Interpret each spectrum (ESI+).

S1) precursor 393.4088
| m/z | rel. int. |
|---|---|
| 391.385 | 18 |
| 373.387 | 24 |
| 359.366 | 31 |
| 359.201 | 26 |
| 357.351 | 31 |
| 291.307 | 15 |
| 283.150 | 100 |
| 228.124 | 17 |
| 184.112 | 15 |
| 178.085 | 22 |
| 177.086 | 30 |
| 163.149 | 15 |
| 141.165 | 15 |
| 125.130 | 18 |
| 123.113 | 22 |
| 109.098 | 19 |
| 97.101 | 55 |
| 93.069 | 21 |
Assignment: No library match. No confident formula. Low-mass fragments fit 97.101 C7H13+. It comes off at 8.9 min.

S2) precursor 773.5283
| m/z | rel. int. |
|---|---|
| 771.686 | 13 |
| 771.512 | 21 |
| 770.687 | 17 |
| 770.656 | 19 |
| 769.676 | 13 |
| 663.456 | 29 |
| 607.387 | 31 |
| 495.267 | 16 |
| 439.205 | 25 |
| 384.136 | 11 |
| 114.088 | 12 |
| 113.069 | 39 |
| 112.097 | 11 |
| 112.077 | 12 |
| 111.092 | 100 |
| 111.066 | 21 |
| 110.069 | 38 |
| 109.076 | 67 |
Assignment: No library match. No confident formula. Low-mass fragments fit 111.092 C6H11N2+, 111.066 C4H7N4+, 109.076 C6H9N2+. It comes off at 9.9 min.

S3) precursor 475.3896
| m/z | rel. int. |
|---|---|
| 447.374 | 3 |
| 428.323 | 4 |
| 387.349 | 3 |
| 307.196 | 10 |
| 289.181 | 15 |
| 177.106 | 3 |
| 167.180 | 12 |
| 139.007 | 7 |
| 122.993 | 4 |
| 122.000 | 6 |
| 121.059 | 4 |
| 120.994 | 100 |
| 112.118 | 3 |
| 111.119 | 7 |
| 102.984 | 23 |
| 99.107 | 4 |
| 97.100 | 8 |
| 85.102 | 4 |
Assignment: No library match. No confident formula. Low-mass fragments fit 167.180 C12H23+, 97.100 C7H13+. It comes off at 9.4 min.

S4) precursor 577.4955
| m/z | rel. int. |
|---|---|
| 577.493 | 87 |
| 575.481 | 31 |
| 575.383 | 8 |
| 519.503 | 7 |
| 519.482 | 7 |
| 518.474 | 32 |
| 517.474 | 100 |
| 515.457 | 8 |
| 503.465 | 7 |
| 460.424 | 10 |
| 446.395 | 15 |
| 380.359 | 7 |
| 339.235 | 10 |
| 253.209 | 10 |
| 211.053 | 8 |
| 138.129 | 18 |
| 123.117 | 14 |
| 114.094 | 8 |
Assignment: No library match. No confident formula. Precursor loses C2H4O2 to 517.474. Low-mass fragments fit 123.117 C9H15+. It comes off at 9.6 min.

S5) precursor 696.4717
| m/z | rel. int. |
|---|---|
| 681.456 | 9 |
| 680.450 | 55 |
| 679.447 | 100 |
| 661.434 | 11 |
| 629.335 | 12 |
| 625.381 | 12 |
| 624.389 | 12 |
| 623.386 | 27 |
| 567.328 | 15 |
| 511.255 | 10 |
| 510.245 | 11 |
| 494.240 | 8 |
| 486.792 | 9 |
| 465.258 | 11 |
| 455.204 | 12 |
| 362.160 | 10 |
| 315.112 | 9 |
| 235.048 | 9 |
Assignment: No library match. No confident formula. Precursor loses NH3 to 679.447, H2O + NH3 to 661.434. It comes off at 9.0 min.

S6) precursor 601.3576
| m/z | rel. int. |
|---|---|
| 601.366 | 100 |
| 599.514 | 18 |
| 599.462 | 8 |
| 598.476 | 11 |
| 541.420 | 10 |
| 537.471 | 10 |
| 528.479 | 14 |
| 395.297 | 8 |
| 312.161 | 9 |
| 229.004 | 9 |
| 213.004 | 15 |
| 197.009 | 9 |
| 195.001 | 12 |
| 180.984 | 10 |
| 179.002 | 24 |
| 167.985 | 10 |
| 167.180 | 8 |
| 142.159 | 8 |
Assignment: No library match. No confident formula. Low-mass fragments fit 167.180 C12H23+, 142.159 C9H20N+. It comes off at 9.3 min.

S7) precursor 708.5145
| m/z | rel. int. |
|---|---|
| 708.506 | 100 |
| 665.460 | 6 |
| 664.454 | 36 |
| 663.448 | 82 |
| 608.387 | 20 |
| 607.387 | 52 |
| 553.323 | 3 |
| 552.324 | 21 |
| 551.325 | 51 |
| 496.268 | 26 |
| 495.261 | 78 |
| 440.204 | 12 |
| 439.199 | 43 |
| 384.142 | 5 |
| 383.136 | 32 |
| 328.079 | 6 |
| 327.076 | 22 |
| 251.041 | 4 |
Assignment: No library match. Formula candidates: C37H75NO9P+ (88% of fragment height). It comes off at 9.8 min.

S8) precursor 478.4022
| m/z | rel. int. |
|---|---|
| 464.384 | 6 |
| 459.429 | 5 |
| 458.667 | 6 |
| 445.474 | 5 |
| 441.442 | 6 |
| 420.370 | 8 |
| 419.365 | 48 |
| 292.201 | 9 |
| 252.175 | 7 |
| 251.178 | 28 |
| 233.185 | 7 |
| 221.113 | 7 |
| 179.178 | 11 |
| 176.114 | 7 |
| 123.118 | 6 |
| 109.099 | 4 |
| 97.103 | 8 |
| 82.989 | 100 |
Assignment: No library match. Formula candidates: C26H57NO4P+ (51% of fragment height). It comes off at 9.4 min.

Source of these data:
Source: Homo sapiens
Mass spectrometer: maXis
Preparation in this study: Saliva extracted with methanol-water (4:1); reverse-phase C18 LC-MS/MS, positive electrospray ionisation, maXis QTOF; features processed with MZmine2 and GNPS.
Dentition stage: Mixed
Material: saliva
Extract: methanol-water (4:1)
Method: C18 reverse phase, ESI positive, maXis
Clinical group: healthy, caries free
Title: Children Saliva
Repository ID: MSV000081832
